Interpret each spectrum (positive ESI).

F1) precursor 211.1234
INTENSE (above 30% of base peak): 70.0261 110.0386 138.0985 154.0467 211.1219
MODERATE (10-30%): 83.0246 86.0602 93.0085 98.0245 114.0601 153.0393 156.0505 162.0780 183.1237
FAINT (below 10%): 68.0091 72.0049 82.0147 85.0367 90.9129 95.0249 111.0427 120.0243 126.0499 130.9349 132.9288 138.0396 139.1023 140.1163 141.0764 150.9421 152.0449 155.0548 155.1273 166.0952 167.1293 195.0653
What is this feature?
No annotation. tR 178 s.

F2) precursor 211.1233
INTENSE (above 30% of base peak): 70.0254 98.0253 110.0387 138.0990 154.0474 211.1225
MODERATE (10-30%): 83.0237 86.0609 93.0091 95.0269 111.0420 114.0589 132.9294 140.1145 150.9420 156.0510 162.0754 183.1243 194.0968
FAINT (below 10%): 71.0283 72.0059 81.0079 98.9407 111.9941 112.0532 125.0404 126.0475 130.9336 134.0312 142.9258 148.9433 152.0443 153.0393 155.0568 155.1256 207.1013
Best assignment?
Precursor loses NH3 to 194.0968. tR 180 s.

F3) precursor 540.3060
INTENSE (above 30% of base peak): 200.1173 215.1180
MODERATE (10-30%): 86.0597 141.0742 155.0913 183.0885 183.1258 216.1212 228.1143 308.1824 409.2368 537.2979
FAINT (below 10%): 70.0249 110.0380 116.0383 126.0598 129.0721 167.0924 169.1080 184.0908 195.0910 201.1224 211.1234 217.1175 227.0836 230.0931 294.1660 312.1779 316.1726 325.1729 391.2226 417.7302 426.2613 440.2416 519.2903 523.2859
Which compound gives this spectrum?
No annotation. tR 181 s.

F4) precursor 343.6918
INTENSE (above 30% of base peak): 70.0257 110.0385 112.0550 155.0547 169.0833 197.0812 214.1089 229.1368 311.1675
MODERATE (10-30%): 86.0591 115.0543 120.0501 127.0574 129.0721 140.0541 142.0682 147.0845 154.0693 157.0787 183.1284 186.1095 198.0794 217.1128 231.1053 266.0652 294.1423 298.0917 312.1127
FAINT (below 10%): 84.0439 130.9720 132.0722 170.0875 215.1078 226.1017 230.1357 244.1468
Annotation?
Unassigned. tR 182 s.

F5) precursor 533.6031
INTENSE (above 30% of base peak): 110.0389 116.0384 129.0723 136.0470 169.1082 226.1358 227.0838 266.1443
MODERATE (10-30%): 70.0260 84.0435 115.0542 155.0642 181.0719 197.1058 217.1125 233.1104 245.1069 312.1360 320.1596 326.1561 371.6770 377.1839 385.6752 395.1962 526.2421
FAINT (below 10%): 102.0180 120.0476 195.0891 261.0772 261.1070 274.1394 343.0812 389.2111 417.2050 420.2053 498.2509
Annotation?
Unassigned. tR 183 s.

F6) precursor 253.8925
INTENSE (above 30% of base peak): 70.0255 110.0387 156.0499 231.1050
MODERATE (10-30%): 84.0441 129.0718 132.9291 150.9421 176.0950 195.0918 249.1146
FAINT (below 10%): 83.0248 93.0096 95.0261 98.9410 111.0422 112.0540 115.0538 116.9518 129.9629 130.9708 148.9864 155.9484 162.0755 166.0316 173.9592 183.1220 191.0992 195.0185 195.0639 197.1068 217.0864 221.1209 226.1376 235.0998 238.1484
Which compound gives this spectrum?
No confident match or formula. tR 185 s.

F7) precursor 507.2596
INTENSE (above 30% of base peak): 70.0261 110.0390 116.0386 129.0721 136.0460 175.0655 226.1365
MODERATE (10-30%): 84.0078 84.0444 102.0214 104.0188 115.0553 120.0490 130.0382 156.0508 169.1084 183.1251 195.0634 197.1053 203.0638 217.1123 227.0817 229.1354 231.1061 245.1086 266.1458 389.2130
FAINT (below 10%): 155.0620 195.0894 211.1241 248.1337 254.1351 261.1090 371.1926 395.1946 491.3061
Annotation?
Unknown. tR 197 s.

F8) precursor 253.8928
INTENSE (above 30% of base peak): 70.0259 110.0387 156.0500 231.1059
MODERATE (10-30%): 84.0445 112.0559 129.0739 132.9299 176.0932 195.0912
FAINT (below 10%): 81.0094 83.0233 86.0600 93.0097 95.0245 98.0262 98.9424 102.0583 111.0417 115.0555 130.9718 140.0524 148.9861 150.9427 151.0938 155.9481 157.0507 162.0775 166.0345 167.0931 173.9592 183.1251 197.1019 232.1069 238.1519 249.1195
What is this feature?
Unknown. tR 197 s.

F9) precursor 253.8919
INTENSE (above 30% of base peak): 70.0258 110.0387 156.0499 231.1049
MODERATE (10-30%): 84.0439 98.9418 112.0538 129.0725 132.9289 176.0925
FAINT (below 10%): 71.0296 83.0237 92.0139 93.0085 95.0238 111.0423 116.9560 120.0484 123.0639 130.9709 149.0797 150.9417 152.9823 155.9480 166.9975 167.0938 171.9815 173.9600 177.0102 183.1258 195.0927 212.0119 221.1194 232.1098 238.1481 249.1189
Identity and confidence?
No confident match or formula. tR 200 s.

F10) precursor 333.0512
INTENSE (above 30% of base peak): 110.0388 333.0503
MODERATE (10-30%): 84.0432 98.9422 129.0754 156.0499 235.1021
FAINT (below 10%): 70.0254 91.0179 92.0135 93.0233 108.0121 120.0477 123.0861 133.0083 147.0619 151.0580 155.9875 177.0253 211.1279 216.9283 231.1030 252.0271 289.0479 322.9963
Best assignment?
Reads as inorganic or metal-containing ion. This scan alone may not settle the call. Confidence 0.77. tR 201 s.

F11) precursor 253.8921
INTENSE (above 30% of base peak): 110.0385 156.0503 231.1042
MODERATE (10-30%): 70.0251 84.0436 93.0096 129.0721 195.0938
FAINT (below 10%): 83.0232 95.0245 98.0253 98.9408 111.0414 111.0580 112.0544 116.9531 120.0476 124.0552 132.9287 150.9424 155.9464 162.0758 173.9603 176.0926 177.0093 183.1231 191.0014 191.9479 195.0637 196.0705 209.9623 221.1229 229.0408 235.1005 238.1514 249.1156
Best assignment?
Unknown. tR 206 s.

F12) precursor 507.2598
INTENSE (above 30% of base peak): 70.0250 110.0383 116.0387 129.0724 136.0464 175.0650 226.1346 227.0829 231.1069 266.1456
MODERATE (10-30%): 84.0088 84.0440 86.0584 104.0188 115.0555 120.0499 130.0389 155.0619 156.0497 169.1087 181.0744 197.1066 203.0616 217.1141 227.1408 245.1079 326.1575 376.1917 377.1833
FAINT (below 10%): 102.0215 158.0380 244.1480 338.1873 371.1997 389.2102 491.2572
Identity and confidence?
No confident match or formula. tR 207 s.

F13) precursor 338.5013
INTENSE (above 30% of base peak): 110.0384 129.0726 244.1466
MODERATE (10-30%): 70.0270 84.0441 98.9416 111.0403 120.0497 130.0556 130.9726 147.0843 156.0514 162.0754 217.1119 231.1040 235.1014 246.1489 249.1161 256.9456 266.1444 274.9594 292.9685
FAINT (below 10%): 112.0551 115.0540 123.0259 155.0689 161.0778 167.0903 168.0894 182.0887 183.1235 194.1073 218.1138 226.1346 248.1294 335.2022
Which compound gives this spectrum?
Unknown. tR 208 s.

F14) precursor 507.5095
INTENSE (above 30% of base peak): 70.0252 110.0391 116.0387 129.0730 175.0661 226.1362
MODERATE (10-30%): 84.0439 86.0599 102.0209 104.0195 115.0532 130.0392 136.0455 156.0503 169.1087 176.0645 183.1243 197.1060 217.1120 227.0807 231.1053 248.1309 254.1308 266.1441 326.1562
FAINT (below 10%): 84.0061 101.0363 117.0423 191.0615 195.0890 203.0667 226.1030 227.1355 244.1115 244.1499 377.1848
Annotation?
No annotation. tR 211 s.

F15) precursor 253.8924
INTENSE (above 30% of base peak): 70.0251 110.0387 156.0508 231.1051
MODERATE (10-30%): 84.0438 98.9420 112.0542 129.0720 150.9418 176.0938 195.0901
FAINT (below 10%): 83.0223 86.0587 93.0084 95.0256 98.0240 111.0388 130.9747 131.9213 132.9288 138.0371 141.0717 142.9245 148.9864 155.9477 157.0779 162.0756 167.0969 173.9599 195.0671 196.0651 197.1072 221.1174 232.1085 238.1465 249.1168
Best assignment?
No annotation. tR 211 s.

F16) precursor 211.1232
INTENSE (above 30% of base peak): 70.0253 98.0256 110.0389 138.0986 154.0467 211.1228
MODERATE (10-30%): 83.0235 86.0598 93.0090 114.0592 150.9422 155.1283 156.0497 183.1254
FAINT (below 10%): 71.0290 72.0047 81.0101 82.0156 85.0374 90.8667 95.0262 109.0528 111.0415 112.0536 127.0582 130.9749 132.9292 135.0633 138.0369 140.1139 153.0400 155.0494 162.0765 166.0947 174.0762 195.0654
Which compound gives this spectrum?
Unknown. tR 212 s.

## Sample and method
Acquired on: impact HD
Run type: pooled QC
Dataset: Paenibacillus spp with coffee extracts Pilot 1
